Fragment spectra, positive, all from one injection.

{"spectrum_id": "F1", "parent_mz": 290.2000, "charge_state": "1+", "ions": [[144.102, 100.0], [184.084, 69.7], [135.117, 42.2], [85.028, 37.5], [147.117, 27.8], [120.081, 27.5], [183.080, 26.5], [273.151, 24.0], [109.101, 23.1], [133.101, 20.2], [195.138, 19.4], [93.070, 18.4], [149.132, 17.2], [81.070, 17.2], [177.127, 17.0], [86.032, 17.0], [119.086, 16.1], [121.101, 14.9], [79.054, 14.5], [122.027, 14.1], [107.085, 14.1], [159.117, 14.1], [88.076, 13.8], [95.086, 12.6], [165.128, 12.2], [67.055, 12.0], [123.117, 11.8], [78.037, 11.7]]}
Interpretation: Small ions: 123.117 C9H15+, 109.101 C8H13+, 95.086 C7H11+, 88.076 C4H10NO+, 85.028 C4H5O2+, 81.070 C6H9+, 79.054 C6H7+, 67.055 C5H7+. Retention time: 3.4 min.

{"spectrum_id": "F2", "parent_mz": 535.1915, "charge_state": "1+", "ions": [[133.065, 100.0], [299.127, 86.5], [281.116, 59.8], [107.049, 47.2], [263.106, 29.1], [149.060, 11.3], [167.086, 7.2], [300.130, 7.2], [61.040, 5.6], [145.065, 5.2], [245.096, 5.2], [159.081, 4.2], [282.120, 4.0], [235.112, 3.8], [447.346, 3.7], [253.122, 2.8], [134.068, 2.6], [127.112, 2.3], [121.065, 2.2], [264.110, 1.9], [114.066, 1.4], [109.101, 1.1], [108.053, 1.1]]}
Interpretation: Tentative composition C26H35N2O6S2+. Another ion of the same compound would help confirm this. Estimated probability 0.63. Retention time: 3.5 min.

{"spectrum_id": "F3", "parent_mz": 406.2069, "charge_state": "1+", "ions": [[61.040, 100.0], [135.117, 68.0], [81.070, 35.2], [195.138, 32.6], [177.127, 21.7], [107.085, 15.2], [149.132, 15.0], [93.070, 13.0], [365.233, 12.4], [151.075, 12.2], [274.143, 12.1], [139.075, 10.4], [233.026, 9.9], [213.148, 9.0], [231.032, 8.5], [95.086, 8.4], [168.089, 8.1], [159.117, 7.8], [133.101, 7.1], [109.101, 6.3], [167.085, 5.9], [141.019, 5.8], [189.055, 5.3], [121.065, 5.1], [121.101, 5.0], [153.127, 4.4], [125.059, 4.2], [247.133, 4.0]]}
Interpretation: Likely formula C18H28O9 ([M+NH4]+, ion C18H32NO9+). Estimated probability 0.95. Retention time: 3.5 min.

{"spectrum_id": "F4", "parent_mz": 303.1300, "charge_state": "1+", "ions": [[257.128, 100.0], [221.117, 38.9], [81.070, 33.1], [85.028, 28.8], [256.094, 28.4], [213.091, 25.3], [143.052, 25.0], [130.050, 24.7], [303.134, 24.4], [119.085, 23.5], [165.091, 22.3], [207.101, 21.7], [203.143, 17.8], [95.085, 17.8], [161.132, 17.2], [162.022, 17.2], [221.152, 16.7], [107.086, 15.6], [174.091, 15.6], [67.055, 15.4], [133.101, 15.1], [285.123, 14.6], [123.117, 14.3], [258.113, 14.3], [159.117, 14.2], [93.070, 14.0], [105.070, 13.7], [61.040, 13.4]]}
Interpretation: Tentative composition C14H20N2NaO4+. Another ion of the same compound would help confirm this. Estimated probability 0.68. Retention time: 3.4 min.

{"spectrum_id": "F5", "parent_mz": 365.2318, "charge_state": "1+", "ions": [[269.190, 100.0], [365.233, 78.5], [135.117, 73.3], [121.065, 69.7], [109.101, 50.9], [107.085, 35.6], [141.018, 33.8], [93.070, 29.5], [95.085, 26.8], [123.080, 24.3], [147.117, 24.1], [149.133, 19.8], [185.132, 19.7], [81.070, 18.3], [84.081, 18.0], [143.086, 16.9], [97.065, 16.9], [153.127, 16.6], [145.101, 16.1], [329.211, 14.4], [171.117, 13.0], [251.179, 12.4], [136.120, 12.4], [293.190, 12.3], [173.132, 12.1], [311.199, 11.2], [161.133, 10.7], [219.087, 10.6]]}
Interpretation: Losses from the precursor: 2 H2O to 329.211. Small ions: 147.117 C11H15+, 135.117 C10H15+, 123.080 C8H11O+, 121.065 C8H9O+, 109.101 C8H13+, 107.085 C8H11+, 95.085 C7H11+, 93.070 C7H9+. Retention time: 3.5 min.

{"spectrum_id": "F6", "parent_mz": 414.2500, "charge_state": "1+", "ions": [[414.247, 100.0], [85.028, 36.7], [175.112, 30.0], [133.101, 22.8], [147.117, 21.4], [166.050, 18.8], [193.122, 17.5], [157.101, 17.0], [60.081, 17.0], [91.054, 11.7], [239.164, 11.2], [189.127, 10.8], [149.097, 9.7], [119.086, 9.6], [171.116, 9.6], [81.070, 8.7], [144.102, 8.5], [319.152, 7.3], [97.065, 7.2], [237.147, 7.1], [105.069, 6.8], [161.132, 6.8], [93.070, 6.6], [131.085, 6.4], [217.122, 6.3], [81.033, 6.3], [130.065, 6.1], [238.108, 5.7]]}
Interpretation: Likely formula C21H35NO7 ([M+H]+, ion C21H36NO7+). Estimated probability 0.88. Retention time: 3.5 min.

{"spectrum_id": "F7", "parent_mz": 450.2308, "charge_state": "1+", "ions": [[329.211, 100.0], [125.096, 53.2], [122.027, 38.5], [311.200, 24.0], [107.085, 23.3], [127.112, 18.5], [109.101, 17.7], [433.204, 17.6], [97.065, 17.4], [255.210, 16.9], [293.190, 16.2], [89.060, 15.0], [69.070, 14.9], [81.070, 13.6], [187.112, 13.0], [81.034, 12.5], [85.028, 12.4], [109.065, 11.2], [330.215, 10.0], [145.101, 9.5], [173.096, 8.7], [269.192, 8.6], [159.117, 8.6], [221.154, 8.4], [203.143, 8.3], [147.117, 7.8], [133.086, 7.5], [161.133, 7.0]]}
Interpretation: Tentative composition C24H36NO5S+. Estimated probability 0.57. Retention time: 3.5 min.

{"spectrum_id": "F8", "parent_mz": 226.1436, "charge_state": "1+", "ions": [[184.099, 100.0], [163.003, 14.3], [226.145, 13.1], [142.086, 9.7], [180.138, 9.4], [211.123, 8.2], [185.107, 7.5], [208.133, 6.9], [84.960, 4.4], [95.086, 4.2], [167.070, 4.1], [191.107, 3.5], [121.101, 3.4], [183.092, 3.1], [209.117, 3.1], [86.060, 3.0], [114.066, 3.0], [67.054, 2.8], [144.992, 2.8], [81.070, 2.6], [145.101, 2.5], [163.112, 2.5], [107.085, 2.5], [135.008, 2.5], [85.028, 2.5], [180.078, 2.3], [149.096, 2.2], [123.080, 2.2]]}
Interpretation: Composition C12H20NO3+; not identified further. Much of the strong signal is not assigned to this ion. Retention time: 3.5 min.

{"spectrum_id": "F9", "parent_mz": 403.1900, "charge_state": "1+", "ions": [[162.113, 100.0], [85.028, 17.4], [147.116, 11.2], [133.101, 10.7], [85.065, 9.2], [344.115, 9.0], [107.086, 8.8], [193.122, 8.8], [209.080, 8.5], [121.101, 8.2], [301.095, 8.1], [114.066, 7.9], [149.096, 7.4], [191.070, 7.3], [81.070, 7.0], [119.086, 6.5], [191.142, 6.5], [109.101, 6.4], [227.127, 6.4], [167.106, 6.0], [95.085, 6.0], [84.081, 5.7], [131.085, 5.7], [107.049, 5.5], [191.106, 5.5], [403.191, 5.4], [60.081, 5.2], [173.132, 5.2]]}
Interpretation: Ranked ion formulas (unconfirmed): C18H31N2O6S+ 0.18. Small ions: 162.113 C7H16NO3+, 149.096 C10H13O+, 147.116 C11H15+, 133.101 C10H13+, 121.101 C9H13+, 114.066 C4H8N3O+, 107.086 C8H11+, 85.028 C4H5O2+. Often a marker: 85.028 (the acylcarnitine marker); isomers are possible. Retention time: 3.5 min.

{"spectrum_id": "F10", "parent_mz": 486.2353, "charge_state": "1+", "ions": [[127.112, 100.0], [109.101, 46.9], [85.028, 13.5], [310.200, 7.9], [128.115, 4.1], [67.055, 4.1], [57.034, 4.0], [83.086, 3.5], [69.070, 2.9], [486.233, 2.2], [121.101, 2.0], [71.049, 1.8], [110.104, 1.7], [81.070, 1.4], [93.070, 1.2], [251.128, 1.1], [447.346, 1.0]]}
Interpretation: Tentative composition C23H36NO10+. This scan alone may not settle the call. Estimated probability 0.80. Retention time: 3.4 min.

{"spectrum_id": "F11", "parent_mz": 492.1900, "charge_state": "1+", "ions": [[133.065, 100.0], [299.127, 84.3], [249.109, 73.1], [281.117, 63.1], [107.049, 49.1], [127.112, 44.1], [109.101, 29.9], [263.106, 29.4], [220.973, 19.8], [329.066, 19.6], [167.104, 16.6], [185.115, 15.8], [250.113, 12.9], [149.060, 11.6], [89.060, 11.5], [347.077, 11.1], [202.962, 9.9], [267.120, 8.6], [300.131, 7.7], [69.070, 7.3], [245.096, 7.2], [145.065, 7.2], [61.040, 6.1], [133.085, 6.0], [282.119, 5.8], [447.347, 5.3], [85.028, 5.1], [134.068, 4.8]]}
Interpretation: Small ions: 127.112 C8H15O+, 109.101 C8H13+, 107.049 C7H7O+, 89.060 C4H9O2+, 85.028 C4H5O2+, 69.070 C5H9+. Retention time: 3.5 min.

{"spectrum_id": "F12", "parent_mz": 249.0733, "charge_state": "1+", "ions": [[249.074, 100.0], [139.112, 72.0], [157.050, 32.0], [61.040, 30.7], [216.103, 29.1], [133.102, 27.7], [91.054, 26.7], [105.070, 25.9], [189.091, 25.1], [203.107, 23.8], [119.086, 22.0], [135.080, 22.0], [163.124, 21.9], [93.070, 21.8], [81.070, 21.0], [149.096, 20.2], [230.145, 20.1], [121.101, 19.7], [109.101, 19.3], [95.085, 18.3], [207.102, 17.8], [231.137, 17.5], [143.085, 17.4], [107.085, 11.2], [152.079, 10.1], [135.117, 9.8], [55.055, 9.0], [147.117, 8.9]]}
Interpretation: Likely formula C11H14O5 ([M+Na]+, ion C11H14NaO5+). Another ion of the same compound would help confirm this. Estimated probability 0.81. Retention time: 3.4 min.

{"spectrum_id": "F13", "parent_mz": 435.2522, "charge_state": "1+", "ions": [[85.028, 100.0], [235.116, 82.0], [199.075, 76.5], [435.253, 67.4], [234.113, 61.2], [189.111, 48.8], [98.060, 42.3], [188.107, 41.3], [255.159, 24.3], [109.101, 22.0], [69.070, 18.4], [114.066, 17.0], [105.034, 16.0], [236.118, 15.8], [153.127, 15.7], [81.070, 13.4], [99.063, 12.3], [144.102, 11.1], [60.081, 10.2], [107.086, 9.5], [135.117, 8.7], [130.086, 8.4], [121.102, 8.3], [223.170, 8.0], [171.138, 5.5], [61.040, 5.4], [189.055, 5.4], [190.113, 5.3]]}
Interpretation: Small ions: 153.127 C10H17O+, 144.102 C7H14NO2+, 114.066 C4H8N3O+, 109.101 C8H13+, 98.060 C5H8NO+, 85.028 C4H5O2+, 81.070 C6H9+, 69.070 C5H9+. Often a marker: 85.028 (the acylcarnitine marker); isomers are possible. Retention time: 3.4 min.

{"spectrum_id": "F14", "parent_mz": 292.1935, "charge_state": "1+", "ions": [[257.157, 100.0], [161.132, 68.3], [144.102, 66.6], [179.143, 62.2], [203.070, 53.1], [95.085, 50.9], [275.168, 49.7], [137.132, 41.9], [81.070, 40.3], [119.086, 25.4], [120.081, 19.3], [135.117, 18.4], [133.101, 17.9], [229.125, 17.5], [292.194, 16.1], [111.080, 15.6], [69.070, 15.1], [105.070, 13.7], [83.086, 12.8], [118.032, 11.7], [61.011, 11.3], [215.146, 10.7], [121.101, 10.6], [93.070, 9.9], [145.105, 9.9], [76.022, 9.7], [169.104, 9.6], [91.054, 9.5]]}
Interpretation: Tentative composition C14H30NO3S+. This scan alone may not settle the call. Estimated probability 0.65. Retention time: 3.4 min.

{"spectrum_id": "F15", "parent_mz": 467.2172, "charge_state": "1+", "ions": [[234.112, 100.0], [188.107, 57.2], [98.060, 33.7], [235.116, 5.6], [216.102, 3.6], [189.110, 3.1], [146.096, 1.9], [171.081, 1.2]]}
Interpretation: Tentative composition C26H31N2O6+. Estimated probability 0.74. Retention time: 3.4 min.

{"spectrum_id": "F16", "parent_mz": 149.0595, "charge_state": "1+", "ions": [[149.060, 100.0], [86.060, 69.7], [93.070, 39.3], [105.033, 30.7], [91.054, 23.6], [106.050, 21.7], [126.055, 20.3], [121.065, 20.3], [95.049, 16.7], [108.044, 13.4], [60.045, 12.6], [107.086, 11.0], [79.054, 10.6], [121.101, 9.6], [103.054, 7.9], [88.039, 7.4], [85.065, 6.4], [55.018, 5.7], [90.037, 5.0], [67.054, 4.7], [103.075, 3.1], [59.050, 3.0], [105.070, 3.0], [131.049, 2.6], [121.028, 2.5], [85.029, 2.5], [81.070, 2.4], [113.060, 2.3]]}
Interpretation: Composition C9H9O2+; not identified further. May be an in-source fragment. Retention time: 3.5 min.

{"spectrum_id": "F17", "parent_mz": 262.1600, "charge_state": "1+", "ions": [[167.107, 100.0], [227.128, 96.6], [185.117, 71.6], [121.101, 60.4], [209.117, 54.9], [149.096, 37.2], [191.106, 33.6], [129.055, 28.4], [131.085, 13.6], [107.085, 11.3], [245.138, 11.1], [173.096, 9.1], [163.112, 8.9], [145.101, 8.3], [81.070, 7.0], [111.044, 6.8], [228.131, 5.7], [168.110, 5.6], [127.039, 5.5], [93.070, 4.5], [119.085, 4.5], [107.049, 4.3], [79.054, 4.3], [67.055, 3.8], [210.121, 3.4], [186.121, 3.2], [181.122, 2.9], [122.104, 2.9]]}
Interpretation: Small ions: 131.085 C10H11+, 81.070 C6H9+. Retention time: 3.4 min.

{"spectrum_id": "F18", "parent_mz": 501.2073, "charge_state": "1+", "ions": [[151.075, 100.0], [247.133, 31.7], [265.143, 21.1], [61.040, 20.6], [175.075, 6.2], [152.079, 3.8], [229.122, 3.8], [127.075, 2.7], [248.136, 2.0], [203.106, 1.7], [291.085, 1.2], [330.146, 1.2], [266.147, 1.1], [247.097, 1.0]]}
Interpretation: Ranked ion formulas (unconfirmed): C22H33N2O11+ 0.56. Retention time: 3.5 min.

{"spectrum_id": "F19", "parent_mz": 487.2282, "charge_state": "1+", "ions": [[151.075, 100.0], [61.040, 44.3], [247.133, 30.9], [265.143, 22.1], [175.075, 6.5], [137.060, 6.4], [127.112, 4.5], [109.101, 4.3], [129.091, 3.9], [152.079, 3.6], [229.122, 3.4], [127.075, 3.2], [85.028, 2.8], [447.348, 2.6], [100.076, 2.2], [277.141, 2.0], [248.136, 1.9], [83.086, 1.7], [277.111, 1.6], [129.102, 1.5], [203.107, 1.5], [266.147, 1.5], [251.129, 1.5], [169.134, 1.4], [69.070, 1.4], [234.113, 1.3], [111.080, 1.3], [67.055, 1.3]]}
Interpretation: Ranked ion formulas (unconfirmed): C22H35N2O10+ 0.58. Retention time: 3.4 min.

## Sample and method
Organism: Homo sapiens
MS platform: Q Exactive
Preparation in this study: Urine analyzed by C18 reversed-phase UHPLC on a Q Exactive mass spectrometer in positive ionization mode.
Run details: clinical group: type 1 diabetes; method: C18 RP-UHPLC positive mode, Q Exactive; material: urine
Dataset: SEED Grants - - Urine
